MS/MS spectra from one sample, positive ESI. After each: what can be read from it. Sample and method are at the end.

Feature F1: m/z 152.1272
pic 114.0395 / 4, pic 117.0908 / 45 (C6H13O2+ (H2O + NH3 lost)), pic 135.1011 / 100 (C6H15O3+ (NH3 lost)), pic 152.1271 / 15 (C6H18NO3+ (precursor))
-> Likely formula C6H14O3 ([M+NH4]+, ion C6H18NO3+). Estimated probability 0.81. RT 0.8 min.
Ranked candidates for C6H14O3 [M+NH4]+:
  1,1'-oxydi-2-propanol, CC(O)COCC(C)O: 0.17
  poly(propylene glycol) macromolecule, CC(O)COC(C)CO: 0.12
  3-(3-hydroxypropoxy)propan-1-ol, OCCCOCCCO: 0.07
  none of these: 0.64

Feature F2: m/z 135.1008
pic 78.0634 / 14, pic 99.0805 / 10 (C6H11O+ (2 H2O lost)), pic 111.9699 / 17, pic 117.0910 / 100 (C6H13O2+ (H2O lost)), pic 117.1147 / 6, pic 118.0945 / 9, pic 131.9779 / 9, pic 135.1009 / 40 (C6H15O3+ (precursor))
-> Likely formula C6H14O3 ([M+H]+, ion C6H15O3+). Likely class: Organooxygen compounds. This scan alone may not settle the call. Estimated probability 0.92. RT 0.9 min.

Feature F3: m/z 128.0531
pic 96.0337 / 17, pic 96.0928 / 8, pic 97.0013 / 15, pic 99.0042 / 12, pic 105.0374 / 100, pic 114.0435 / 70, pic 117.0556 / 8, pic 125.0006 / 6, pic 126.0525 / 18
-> Tentative composition C6H10NS+. This scan alone may not settle the call. Much of the strong signal is not assigned to this ion. RT 0.9 min.

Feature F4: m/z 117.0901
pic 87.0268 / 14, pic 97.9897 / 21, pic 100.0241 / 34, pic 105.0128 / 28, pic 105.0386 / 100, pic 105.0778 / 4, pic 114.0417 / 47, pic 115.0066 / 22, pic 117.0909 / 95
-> Tentative composition C6H13O2+. This scan alone may not settle the call. Much of the strong signal is not assigned to this ion. RT 0.9 min.

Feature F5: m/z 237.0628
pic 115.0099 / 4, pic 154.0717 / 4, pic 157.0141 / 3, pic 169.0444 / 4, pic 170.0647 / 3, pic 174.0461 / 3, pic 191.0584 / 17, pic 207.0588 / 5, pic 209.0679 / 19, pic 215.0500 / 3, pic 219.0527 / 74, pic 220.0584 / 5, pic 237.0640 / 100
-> Reads as metal adduct ion. Estimated probability 0.87. RT 0.9 min.

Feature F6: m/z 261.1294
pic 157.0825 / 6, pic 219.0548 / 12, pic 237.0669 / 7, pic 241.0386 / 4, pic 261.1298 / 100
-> Tentative composition C10H22NaO6+. This ion alone may not settle the call. RT 1.1 min.

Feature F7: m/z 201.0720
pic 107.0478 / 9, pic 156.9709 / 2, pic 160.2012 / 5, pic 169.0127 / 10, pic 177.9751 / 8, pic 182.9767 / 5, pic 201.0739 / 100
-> Reads as inorganic or metal-containing ion. This scan alone may not settle the call. Estimated probability 0.67. RT 1.1 min.

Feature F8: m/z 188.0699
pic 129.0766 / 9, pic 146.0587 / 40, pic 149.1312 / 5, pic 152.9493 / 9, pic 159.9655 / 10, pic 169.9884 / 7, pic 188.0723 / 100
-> The ion is C11H10NO2+. This scan alone may not settle the call. RT 1.1 min.

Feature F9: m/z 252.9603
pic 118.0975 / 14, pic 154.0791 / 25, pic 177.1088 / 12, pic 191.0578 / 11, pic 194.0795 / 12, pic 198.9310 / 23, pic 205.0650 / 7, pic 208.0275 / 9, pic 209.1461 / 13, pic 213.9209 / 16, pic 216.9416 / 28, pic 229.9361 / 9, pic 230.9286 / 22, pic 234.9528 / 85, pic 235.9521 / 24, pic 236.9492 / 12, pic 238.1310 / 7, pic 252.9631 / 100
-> Reads as inorganic or metal-containing ion. This scan alone may not settle the call. Estimated probability 0.76. RT 1.2 min.

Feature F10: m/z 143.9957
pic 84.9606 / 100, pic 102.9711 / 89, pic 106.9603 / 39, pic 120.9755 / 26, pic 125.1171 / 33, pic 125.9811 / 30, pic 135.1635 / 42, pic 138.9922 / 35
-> Reads as inorganic or metal-containing ion. This scan alone may not settle the call. Estimated probability 0.66. RT 1.2 min.

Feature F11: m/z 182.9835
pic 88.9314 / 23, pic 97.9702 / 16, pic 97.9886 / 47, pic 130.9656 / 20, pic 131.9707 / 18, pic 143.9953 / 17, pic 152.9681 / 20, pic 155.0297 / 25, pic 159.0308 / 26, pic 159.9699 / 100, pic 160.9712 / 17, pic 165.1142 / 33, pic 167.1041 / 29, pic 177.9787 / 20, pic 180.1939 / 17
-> Reads as inorganic or metal-containing ion. This scan alone may not settle the call. Estimated probability 0.69. RT 1.3 min.

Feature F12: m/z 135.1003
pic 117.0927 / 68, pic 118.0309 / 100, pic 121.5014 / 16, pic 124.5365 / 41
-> The ion is C6H15O3+. This scan alone may not settle the call. Much of the strong signal is not assigned to this ion. RT 1.3 min.

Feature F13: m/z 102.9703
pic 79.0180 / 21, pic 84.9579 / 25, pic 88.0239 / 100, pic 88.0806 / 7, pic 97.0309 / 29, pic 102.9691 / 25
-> Reads as inorganic or metal-containing ion. This scan alone may not settle the call. Estimated probability 0.74. RT 1.3 min.

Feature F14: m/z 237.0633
pic 89.0584 / 4, pic 133.0843 / 15, pic 134.0253 / 5 (C7H4NO2+ (C7H5N lost)), pic 150.9303 / 4, pic 151.0269 / 8, pic 157.0205 / 5, pic 166.0822 / 8, pic 173.0459 / 10, pic 177.1139 / 4, pic 180.9160 / 4, pic 191.0601 / 14 (C13H7N2+ (CH2O2 lost)), pic 195.1219 / 9, pic 207.0583 / 5, pic 209.0725 / 6 (C13H9N2O+ (CO lost)), pic 219.0537 / 70, pic 220.0569 / 7, pic 220.8950 / 5, pic 237.0642 / 100 (C14H9N2O2+ (precursor))
-> Likely formula C14H8N2O2 ([M+H]+, ion C14H9N2O2+). This scan alone may not settle the call. Estimated probability 0.72. RT 1.4 min.
Ranked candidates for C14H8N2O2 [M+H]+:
  Quinolactacide, O=C1c2c([nH]c3ccccc3c2=O)-c2cccn21: 0.15
  O=c1[nH]c2cccc3c(=O)[nH]c4cccc1c4c23: 0.03
  none of these: 0.82

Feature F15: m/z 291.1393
pic 157.0824 / 15 (C6H14NaO3+ (C5H10O4 lost)), pic 157.1245 / 1, pic 158.0855 / 2, pic 246.9030 / 1, pic 271.1678 / 1, pic 272.9220 / 1, pic 289.1902 / 1, pic 291.1401 / 100 (C11H24NaO7+ (precursor))
-> Likely formula C11H24O7 ([M+Na]+, ion C11H24NaO7+). This ion alone may not settle the call. Estimated probability 0.74. RT 1.4 min.

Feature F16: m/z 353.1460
pic 100.9891 / 8, pic 163.0299 / 9, pic 175.0708 / 8 (C6H11N2O4+ (C14H10 lost)), pic 176.9765 / 8, pic 209.0706 / 29 (C13H9N2O+ (C7H12O3 lost)), pic 219.0535 / 76, pic 220.0644 / 10, pic 237.0634 / 84 (C14H9N2O2+ (C6H12O2 lost)), pic 237.1146 / 17, pic 239.0703 / 9, pic 250.9559 / 9, pic 263.0783 / 17, pic 265.0757 / 9, pic 280.9480 / 12, pic 282.0903 / 8 (C20H12NO+ (H9NO3 lost)), pic 307.1056 / 100 (C18H15N2O3+ (C2H6O lost)), pic 308.1050 / 17, pic 351.2532 / 9
-> Tentative composition C20H21N2O4+. This scan alone may not settle the call. Estimated probability 0.63. RT 1.4 min.

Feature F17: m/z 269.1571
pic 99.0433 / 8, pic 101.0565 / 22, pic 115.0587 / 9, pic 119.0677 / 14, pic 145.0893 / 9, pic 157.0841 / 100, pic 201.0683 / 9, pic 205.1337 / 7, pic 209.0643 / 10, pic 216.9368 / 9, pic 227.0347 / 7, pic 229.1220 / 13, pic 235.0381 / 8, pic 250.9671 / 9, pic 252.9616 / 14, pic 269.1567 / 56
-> Tentative composition C11H25O7+. This scan alone may not settle the call. Much of the strong signal is not assigned to this ion. RT 1.4 min.

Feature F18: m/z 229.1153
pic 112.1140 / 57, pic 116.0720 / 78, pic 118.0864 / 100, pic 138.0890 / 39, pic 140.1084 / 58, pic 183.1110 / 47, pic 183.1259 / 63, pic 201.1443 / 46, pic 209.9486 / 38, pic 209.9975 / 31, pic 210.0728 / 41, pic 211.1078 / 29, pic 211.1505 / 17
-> Precursor loses CH2O2 to 183.1110. Fragments with one fitting formula: 118.0864 C5H12NO2+, 116.0720 C5H10NO2+, 112.1140 C7H14N+. Formula: undetermined. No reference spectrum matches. RT 1.4 min.

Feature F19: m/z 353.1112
pic 175.0284 / 5, pic 191.0542 / 12, pic 207.0548 / 7 (C13H7N2O+ (C6H10O4 lost)), pic 219.0546 / 38, pic 233.0882 / 6, pic 237.0631 / 59, pic 257.0507 / 5, pic 263.0795 / 6, pic 264.0813 / 5, pic 265.1006 / 6 (C16H13N2O2+ (C3H4O3 lost)), pic 273.0547 / 5, pic 281.0883 / 9, pic 307.1071 / 100 (C18H15N2O3+ (CH2O2 lost)), pic 308.1074 / 9, pic 309.1515 / 5, pic 326.9149 / 7, pic 335.1580 / 5, pic 351.1745 / 6
-> Tentative composition C19H17N2O5+. This scan alone may not settle the call. Estimated probability 0.69. RT 1.4 min.

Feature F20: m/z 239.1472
pic 88.9818 / 2, pic 89.0607 / 26 (C4H9O2+ (*CCOCCO)), pic 107.0711 / 5 (C4H11O3+ (*OCCOCCO)), pic 109.0981 / 2, pic 133.0863 / 32 (C6H13O3+ (*CCOCCOCCO)), pic 133.1510 / 2, pic 151.0721 / 2, pic 151.0940 / 6, pic 165.9233 / 3, pic 177.1162 / 8, pic 178.1128 / 3, pic 195.1238 / 1 (C8H19O5+ (C2H4O lost)), pic 210.0773 / 3, pic 214.9266 / 1, pic 220.0528 / 2, pic 223.0496 / 2, pic 223.1203 / 3 (C9H19O6+ (CH4 lost)), pic 239.1483 / 100 (C10H23O6+ (precursor))
-> Likely pentaethylene glycol, OCCOCCOCCOCCOCCO (C10H22O6, [M+H]+). Likely class: Organooxygen compounds. This scan alone may not settle the call. Estimated probability 0.85. RT 1.5 min.
Ranked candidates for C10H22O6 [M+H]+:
  pentaethylene glycol, OCCOCCOCCOCCOCCO: 0.85
  none of these: 0.15

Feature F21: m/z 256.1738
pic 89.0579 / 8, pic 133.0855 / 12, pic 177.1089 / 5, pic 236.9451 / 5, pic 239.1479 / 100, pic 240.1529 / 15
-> Precursor loses NH3 to 239.1479. Ranked ion formulas (unconfirmed): C14H26NOS+ (score 0.39, explains 43%). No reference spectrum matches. RT 1.5 min.

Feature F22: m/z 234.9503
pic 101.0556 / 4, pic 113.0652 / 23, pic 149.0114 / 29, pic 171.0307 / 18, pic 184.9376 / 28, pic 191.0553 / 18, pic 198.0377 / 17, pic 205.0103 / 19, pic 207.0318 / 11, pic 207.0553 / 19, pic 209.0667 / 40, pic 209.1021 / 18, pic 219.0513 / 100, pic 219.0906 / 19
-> Reads as inorganic or metal-containing ion. This scan alone may not settle the call. Estimated probability 0.55. RT 1.5 min.

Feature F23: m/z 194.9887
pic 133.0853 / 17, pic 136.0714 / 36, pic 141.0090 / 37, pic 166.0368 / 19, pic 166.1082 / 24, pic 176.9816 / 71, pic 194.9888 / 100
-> The ion is C6H4NaO6+. This scan alone may not settle the call. RT 1.5 min.

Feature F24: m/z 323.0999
pic 145.0181 / 6, pic 205.0302 / 5, pic 207.0547 / 21 (C13H7N2O+ (C5H8O3 lost)), pic 225.0681 / 11 (C13H9N2O2+ (C5H6O2 lost)), pic 233.0034 / 6, pic 233.0671 / 17, pic 235.0813 / 5, pic 237.0634 / 7 (C14H9N2O2+ (C4H6O2 lost)), pic 251.0808 / 18 (C15H11N2O2+ (C3H4O2 lost)), pic 277.0942 / 100 (C17H13N2O2+ (CH2O2 lost)), pic 277.1413 / 7, pic 277.1704 / 5, pic 278.1026 / 12, pic 280.9716 / 8, pic 295.1058 / 46 (C17H15N2O3+ (CO lost)), pic 305.0879 / 8, pic 323.1005 / 25 (C18H15N2O4+ (precursor))
-> Tentative composition C18H15N2O4+. This scan alone may not settle the call. Estimated probability 0.68. RT 1.5 min.

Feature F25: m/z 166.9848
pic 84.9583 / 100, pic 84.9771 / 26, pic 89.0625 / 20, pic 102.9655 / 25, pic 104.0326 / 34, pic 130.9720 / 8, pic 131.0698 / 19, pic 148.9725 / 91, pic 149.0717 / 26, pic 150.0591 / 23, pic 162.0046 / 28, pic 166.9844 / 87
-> Reads as inorganic or metal-containing ion. This scan alone may not settle the call. Estimated probability 0.51. RT 1.5 min.

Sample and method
Organism or sample type: Homo sapiens
Mass spectrometer: maXis
Preparation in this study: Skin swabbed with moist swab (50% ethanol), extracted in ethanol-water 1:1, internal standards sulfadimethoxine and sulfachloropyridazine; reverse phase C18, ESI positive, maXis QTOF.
Sample metadata: method: C18 reverse phase, ESI positive, maXis; clinical group: healthy; material: facial skin swab; extract: ethanol-water 1:1
Dataset: Shiseido skin samples
